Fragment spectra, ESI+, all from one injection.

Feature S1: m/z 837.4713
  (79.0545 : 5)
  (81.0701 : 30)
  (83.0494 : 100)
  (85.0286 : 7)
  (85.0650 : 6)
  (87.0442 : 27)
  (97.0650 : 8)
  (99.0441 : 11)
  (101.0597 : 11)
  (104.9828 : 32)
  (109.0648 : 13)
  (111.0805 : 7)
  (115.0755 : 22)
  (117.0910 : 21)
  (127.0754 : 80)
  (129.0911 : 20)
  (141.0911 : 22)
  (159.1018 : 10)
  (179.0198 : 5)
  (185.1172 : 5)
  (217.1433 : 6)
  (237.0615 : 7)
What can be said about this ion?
Fragments with one fitting formula: 159.1018 C8H15O3+, 141.0911 C8H13O2+, 129.0911 C7H13O2+, 127.0754 C7H11O2+, 117.0910 C6H13O2+, 115.0755 C6H11O2+, 111.0805 C7H11O+, 109.0648 C7H9O+, 101.0597 C5H9O2+, 99.0441 C5H7O2+, 97.0650 C6H9O+, 87.0442 C4H7O2+, 85.0650 C5H9O+, 85.0286 C4H5O2+, 83.0494 C5H7O+, 81.0701 C6H9+, 79.0545 C6H7+. Formula: undetermined. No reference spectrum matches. Retention time: 9.5 min.

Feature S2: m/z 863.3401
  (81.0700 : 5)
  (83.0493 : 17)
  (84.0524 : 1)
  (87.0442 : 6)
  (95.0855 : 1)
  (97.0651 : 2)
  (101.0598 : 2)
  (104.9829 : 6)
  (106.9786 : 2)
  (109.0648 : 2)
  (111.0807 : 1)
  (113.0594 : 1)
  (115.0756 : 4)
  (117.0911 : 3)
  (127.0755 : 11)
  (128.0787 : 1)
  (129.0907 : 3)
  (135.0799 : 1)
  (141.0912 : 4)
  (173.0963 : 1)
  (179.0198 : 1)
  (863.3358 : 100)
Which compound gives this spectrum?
Fragments with one fitting formula: 141.0912 C8H13O2+, 129.0907 C7H13O2+, 127.0755 C7H11O2+, 117.0911 C6H13O2+, 115.0756 C6H11O2+, 113.0594 C6H9O2+, 111.0807 C7H11O+, 109.0648 C7H9O+, 101.0598 C5H9O2+, 97.0651 C6H9O+, 95.0855 C7H11+, 87.0442 C4H7O2+, 83.0493 C5H7O+, 81.0700 C6H9+. Formula: undetermined. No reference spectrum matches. Retention time: 9.5 min.

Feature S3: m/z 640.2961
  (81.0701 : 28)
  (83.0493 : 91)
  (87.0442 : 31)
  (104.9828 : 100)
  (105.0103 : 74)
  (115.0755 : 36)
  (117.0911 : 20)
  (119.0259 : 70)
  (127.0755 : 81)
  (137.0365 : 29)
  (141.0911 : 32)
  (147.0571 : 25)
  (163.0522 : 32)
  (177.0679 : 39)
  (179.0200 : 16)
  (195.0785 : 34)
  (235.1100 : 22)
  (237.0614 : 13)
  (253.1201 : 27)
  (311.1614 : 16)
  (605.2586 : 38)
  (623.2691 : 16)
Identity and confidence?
Neutral losses: NH3 to 623.2691, H2O + NH3 to 605.2586. Fragments with one fitting formula: 141.0911 C8H13O2+, 127.0755 C7H11O2+, 117.0911 C6H13O2+, 115.0755 C6H11O2+, 87.0442 C4H7O2+, 83.0493 C5H7O+, 81.0701 C6H9+. Formula: undetermined. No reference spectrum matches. Retention time: 9.5 min.

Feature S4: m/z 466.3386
  (75.0444 : 5) "C3H7O2+"
  (81.0701 : 4)
  (91.0542 : 7) "C7H7+"
  (93.0700 : 9) "C7H9+"
  (95.0857 : 12) "C7H11+"
  (97.0649 : 6) "C6H9O+"
  (99.0805 : 4)
  (101.0962 : 7) "C6H13O+"
  (109.1013 : 6) "C8H13+"
  (115.0755 : 12) "C6H11O2+"
  (117.0911 : 12) "C6H13O2+"
  (119.0856 : 100) "C9H11+"
  (121.1014 : 4)
  (133.0859 : 7) "C6H13O3+"
  (137.0961 : 16) "C9H13O+"
  (159.1175 : 4) "C12H15+"
  (173.1172 : 4)
  (175.1329 : 4)
  (177.1275 : 3)
  (267.1810 : 5) "C12H27O6+ (loss of C11H21NO2)"
  (327.2172 : 4)
  (385.2586 : 5) "C21H37O6+ (loss of C2H11NO2)"
Identity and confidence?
C23H48NO8+; most likely C23H44O8 as [M+NH4]+. No structure assigned. This scan alone may not settle the call. Retention time: 9.5 min.

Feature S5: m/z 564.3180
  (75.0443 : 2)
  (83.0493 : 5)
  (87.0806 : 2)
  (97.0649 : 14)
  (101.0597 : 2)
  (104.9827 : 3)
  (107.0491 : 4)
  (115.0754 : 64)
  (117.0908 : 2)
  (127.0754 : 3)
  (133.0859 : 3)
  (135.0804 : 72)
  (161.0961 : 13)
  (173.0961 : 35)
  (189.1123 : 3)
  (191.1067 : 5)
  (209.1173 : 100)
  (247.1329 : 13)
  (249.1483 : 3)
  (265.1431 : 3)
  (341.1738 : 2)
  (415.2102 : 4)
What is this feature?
Candidate ion formulas, none certain: C30H46NO9+ 0.86. If C30H46NO9+: main product ions: 247.1329 C15H19O3+, 209.1173 C12H17O3+, 191.1067 C12H15O2+, 173.0961 C12H13O+, 161.0961 C11H13O+, 135.0804 C9H11O+, 115.0754 C6H11O2+, 107.0491 C7H7O+, 97.0649 C6H9O+, 83.0493 C5H7O+. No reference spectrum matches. Retention time: 9.4 min.

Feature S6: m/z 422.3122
  (75.0444 : 29) "C3H7O2+"
  (81.0701 : 4) "C6H9+"
  (93.0547 : 8) "C3H9O3+"
  (93.0701 : 3)
  (95.0856 : 4) "C7H11+"
  (97.0649 : 9) "C6H9O+"
  (99.0805 : 10) "C6H11O+"
  (101.0961 : 4)
  (113.0598 : 3)
  (115.0754 : 30) "C6H11O2+"
  (117.0910 : 100) "C6H13O2+"
  (133.0860 : 34) "C6H13O3+"
  (139.1118 : 33) "C9H15O+"
  (141.1275 : 8) "C9H17O+"
  (151.0966 : 13) "C6H15O4+"
  (157.1224 : 6) "C9H17O2+"
  (173.1174 : 8) "C9H17O3+"
  (175.1330 : 24) "C9H19O3+"
  (191.1277 : 10) "C9H19O4+"
  (249.1698 : 7) "C12H25O5+ (loss of C9H19NO2)"
  (267.1804 : 94) "C12H27O6+ (loss of C9H17NO)"
  (387.2742 : 5) "C21H39O6+ (loss of H2O + NH3)"
Which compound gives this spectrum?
C21H44NO7+; most likely C21H40O7 as [M+NH4]+. No structure assigned. Retention time: 9.5 min.

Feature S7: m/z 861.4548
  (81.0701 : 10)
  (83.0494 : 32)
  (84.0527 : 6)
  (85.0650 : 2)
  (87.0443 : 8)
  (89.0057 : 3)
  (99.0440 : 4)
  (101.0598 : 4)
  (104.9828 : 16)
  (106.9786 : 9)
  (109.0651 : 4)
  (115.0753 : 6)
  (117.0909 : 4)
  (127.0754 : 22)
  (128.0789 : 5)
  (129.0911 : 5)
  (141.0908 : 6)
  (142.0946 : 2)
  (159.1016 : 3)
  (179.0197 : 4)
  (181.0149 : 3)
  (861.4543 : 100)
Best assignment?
Fragments with one fitting formula: 159.1016 C8H15O3+, 141.0908 C8H13O2+, 129.0911 C7H13O2+, 127.0754 C7H11O2+, 117.0909 C6H13O2+, 115.0753 C6H11O2+, 109.0651 C7H9O+, 101.0598 C5H9O2+, 99.0440 C5H7O2+, 87.0443 C4H7O2+, 85.0650 C5H9O+, 83.0494 C5H7O+, 81.0701 C6H9+. Formula: undetermined. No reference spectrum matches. Retention time: 9.5 min.

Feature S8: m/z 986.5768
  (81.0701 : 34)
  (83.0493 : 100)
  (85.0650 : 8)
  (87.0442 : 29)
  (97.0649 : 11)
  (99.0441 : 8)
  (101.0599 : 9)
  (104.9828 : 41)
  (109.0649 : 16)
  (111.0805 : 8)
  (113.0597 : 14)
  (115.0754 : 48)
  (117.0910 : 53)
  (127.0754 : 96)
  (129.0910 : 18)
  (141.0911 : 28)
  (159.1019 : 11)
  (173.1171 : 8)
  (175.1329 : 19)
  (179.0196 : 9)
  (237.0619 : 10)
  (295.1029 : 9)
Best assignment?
Fragments with one fitting formula: 173.1171 C9H17O3+, 159.1019 C8H15O3+, 141.0911 C8H13O2+, 129.0910 C7H13O2+, 127.0754 C7H11O2+, 117.0910 C6H13O2+, 115.0754 C6H11O2+, 113.0597 C6H9O2+, 111.0805 C7H11O+, 109.0649 C7H9O+, 101.0599 C5H9O2+, 99.0441 C5H7O2+, 97.0649 C6H9O+, 87.0442 C4H7O2+, 85.0650 C5H9O+, 83.0493 C5H7O+, 81.0701 C6H9+. Formula: undetermined. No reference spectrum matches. Retention time: 9.4 min.

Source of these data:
Source given for the study: environmental samples
MS platform: Q Exactive
Preparation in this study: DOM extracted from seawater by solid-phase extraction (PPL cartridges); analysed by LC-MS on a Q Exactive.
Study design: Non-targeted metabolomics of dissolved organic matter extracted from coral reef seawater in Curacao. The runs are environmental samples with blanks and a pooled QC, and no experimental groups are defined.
This injection: setting: coral reef; extract: solid-phase extraction (PPL); method: Q Exactive LC-MS; material: coral reef seawater dissolved organic matter
Dataset: DOM - Curacao Coral Reef
